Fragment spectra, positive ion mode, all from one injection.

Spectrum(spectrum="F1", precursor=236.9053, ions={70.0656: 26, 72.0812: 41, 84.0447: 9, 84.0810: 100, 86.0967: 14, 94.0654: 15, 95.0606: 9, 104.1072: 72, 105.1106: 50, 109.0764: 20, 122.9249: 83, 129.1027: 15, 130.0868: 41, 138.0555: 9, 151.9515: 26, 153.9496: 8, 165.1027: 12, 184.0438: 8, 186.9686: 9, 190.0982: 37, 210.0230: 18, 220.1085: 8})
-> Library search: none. No confident formula.

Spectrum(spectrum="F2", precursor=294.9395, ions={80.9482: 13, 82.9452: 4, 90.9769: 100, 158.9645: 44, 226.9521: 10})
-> Likely inorganic or metal-containing ion. (p = 0.80).

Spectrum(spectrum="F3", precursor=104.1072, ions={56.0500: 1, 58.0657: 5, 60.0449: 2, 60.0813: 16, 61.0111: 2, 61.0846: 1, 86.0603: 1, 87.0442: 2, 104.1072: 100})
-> Likely Choline, C[N+](C)(C)CCO (C5H14NO, [M]+). Likely class: Organonitrogen compounds. (p = 0.85).
Candidates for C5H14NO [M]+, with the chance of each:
- Choline, C[N+](C)(C)CCO 85%
- none of these 15%
Peak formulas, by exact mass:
- 104.1072: precursor
- 60.0813: C3H10N+ protonated trimethylamine
- 60.0449: C2H6NO+ (loss of C3H8)
- 58.0657: C3H8N+ dimethyliminium
- 56.0500: C3H6N+ (loss of C2H8O)

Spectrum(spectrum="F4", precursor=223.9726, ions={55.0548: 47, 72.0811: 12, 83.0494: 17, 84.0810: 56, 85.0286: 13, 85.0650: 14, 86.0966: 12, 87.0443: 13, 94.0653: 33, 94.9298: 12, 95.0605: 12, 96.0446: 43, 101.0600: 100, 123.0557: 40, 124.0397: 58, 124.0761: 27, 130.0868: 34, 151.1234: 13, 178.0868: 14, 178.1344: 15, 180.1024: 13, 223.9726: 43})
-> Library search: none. No confident formula. Neutral losses: C5H7NO3 to 94.9298.

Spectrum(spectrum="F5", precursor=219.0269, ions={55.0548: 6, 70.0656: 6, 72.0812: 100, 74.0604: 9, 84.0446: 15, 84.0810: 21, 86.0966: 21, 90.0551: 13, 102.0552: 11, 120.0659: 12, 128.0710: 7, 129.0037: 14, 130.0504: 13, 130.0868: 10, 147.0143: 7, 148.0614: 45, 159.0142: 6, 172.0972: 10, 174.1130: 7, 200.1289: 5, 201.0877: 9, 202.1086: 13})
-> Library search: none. No confident formula. Low-mass fragments fit 130.0504 C5H8NO3+, 102.0552 C4H8NO2+, 90.0551 C3H8NO2+, 84.0446 C4H6NO+, 74.0604 C3H8NO+, 70.0656 C4H8N+.

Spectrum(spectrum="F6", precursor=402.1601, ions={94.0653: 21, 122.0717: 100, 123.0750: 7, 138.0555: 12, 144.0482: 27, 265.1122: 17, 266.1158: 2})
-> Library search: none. Ranked ion formulas (unconfirmed): C19H24N5O3S+ (93% of fragment height). The first would be C19H23N5O3S as [M+H]+. Assuming C19H24N5O3S+: fragments: 265.1122 C12H17N4OS+, 144.0482 C6H10NOS+, 138.0555 C7H8NO2+, 122.0717 C6H8N3+, 94.0653 C6H8N+.

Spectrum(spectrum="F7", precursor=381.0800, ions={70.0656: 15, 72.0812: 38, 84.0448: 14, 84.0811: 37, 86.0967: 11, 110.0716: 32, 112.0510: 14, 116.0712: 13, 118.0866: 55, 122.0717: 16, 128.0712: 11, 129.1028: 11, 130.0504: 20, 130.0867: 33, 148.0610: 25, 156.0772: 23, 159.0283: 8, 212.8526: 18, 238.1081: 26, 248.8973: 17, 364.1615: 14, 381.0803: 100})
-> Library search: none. No confident formula. Low-mass fragments fit 156.0772 C6H10N3O2+, 148.0610 C5H10NO4+, 130.0867 C6H12NO2+, 130.0504 C5H8NO3+, 129.1028 C6H13N2O+, 128.0712 C6H10NO2+, 122.0717 C6H8N3+, 118.0866 C5H12NO2+, 116.0712 C5H10NO2+, 112.0510 C4H6N3O+, 110.0716 C5H8N3+, 86.0967 C5H12N+, 84.0811 C5H10N+, 84.0448 C4H6NO+, 72.0812 C4H10N+, 70.0656 C4H8N+.

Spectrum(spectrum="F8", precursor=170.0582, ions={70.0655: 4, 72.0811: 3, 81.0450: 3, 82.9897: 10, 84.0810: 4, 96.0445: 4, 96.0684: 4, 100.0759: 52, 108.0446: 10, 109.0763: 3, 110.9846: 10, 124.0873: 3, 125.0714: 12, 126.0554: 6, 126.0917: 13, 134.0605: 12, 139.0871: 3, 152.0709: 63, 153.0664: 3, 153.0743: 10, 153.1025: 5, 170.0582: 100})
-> Ion formula probably C4H13NO4P+. This spectrum alone may not be enough to confirm it.

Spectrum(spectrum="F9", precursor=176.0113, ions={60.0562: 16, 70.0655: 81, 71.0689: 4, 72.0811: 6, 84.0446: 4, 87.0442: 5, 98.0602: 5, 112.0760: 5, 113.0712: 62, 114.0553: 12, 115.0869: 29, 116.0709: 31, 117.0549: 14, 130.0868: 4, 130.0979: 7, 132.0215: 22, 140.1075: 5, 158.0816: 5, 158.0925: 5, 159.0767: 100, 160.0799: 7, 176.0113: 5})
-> Ion formula probably C7H7KNO2+. Another ion of the same compound would help confirm this. Some main peaks are unassigned, so the spectrum may be mixed.

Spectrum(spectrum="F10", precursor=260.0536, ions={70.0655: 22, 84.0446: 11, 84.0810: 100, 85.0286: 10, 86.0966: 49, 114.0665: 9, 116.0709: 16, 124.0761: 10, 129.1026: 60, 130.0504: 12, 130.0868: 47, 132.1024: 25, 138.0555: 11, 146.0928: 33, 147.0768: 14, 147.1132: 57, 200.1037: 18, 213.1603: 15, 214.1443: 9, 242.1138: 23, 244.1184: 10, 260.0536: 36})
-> Ion formula probably C6H15NO8P+. This spectrum alone may not be enough to confirm it. (p = 0.76).
Candidates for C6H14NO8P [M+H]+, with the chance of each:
- glycero-3-phosphoserine, NC(COP(=O)(O)OCC(O)CO)C(=O)O 52%
- NC(COP(=O)(O)OC(CO)CO)C(=O)O 3%
- none of these 45%
Peak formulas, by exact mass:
- 260.0536: precursor
- 130.0868: C6H12NO2+ (loss of H3O6P)
- 130.0504: C5H8NO3+ (loss of CH7O5P)
- 116.0709: C5H10NO2+ (loss of CH5O6P)
- 86.0966: C5H12N+ (loss of CH3O8P)
- 85.0286: C4H5O2+ (loss of C2H10NO6P)
- 84.0810: C5H10N+ (loss of CH5O8P)
- 84.0446: C4H6NO+ (loss of C2H9O7P)
- 70.0655: C4H8N+ (loss of C2H7O8P)

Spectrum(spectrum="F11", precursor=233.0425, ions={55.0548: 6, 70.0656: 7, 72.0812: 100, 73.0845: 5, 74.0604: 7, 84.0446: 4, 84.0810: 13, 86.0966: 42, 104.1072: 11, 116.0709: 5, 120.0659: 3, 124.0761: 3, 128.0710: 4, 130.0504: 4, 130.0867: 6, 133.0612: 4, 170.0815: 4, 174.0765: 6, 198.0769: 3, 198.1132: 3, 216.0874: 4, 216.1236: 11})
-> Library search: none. No confident formula. Low-mass fragments fit 84.0810 C5H10N+, 74.0604 C3H8NO+, 72.0812 C4H10N+, 70.0656 C4H8N+, 55.0548 C4H7+.

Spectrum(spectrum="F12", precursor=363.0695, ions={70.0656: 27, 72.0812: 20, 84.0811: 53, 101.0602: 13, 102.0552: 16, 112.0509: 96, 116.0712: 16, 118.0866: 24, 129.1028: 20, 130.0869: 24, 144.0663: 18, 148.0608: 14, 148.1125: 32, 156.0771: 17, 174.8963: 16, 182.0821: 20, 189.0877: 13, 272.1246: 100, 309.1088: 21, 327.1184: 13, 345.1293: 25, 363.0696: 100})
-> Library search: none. No confident formula. Low-mass fragments fit 156.0771 C6H10N3O2+, 148.1125 C10H14N+, 148.0608 C5H10NO4+, 144.0663 C6H10NO3+, 130.0869 C6H12NO2+, 129.1028 C6H13N2O+, 118.0866 C5H12NO2+, 116.0712 C5H10NO2+, 112.0509 C4H6N3O+, 102.0552 C4H8NO2+, 101.0602 C5H9O2+, 84.0811 C5H10N+, 72.0812 C4H10N+, 70.0656 C4H8N+.

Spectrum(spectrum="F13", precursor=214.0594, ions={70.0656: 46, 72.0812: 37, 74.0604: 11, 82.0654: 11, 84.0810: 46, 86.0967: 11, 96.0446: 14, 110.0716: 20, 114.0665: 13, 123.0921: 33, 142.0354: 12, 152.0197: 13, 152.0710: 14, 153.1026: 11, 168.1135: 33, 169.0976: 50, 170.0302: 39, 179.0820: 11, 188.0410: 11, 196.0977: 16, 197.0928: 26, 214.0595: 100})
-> Ion formula C6H13KN3O3+; adduct and structure open. Another ion of the same compound would help confirm this.

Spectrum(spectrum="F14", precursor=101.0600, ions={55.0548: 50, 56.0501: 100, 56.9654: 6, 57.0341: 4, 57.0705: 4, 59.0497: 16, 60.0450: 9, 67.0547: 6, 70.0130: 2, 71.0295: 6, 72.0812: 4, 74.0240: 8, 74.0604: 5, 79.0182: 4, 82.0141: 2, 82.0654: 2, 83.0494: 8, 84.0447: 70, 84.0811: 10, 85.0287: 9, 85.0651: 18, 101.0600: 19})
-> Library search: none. No confident formula. Neutral losses: C2H2O to 59.0497, CH2O2 to 55.0548. Low-mass fragments fit 85.0651 C5H9O+, 85.0287 C4H5O2+, 83.0494 C5H7O+, 67.0547 C5H7+, 60.0450 C2H6NO+, 59.0497 C3H7O+, 56.0501 C3H6N+, 55.0548 C4H7+.

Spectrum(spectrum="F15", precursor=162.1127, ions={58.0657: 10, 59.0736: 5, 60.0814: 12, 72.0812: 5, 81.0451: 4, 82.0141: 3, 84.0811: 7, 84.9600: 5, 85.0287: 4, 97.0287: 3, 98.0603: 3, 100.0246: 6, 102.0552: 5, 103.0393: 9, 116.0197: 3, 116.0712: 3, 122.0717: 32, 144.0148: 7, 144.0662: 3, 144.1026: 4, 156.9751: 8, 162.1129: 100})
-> Ion formula C7H16NO3+; adduct and structure open.

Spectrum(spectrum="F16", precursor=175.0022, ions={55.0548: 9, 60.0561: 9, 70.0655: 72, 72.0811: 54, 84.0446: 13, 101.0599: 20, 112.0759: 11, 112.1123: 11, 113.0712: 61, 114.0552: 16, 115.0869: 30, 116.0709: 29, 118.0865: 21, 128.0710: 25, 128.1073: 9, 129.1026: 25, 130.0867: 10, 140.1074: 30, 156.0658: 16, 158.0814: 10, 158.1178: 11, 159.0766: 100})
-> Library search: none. No confident formula.

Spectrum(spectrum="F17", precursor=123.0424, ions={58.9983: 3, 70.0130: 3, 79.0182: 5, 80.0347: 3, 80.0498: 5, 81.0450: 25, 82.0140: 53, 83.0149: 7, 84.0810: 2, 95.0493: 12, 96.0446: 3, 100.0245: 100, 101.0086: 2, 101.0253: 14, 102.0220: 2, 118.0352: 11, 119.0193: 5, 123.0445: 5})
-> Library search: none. No confident formula. Low-mass fragments fit 95.0493 C6H7O+, 81.0450 C4H5N2+, 79.0182 C5H3O+.

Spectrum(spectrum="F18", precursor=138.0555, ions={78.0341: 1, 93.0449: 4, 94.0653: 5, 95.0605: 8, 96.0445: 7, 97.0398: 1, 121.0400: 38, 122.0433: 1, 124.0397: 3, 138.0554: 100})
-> Ion formula probably C7H8NO2+.

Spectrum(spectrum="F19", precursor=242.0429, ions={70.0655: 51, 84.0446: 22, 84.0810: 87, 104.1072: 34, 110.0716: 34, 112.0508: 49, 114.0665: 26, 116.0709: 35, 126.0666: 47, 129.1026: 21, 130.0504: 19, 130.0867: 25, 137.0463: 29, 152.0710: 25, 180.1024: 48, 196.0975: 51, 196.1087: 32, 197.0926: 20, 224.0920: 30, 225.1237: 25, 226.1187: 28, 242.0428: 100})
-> Ion formula C8H13KNO5+; adduct and structure open. Another ion of the same compound would help confirm this.

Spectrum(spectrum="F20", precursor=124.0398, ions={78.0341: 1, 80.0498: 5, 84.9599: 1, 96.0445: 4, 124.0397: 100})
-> Likely nicotinic acid, O=C(O)c1cccnc1 (C6H5NO2, [M+H]+). Likely class: Pyridines and derivatives. (p = 0.85).
Candidates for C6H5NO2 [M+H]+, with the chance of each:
- nicotinic acid, O=C(O)c1cccnc1 85%
- none of these 15%
Peak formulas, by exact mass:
- 124.0397: precursor
- 96.0445: C5H6NO+ (loss of CO)
- 80.0498: C5H6N+ (loss of CO2)
- 78.0341: C5H4N+ (loss of CH2O2)

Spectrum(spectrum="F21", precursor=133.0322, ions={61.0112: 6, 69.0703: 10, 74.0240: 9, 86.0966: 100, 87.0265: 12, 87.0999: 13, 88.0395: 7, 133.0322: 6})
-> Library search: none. No confident formula. Neutral losses: CH2O2 to 87.0265. Low-mass fragments fit 69.0703 C5H9+.

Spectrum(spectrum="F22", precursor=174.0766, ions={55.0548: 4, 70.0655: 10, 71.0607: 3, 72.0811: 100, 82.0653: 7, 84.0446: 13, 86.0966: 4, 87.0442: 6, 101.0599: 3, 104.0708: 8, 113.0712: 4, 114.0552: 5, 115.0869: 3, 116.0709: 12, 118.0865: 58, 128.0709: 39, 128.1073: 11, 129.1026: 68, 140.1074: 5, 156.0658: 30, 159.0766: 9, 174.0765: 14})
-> Likely formula C7H11NO4 ([M+H]+, ion C7H12NO4+). (p = 0.82).
Peak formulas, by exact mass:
- 174.0765: precursor
- 156.0658: C7H10NO3+ (loss of H2O)
- 128.0709: C6H10NO2+ (loss of CH2O2)
- 118.0865: C5H12NO2+ (loss of C2O2)
- 116.0709: C5H10NO2+ (loss of C2H2O2)
- 114.0552: C5H8NO2+ (loss of C2H4O2)
- 104.0708: C4H10NO2+ (loss of C3H2O2)
- 87.0442: C4H7O2+ (loss of C3H5NO2)
- 86.0966: C5H12N+ (loss of C2O4)
- 84.0446: C4H6NO+ (loss of C3H6O3)
- 82.0653: C5H8N+ (loss of C2H4O4)
- 72.0811: C4H10N+ (loss of C3H2O4)
- 70.0655: C4H8N+ (loss of C3H4O4)
- 55.0548: C4H7+ (loss of C3H5NO4)
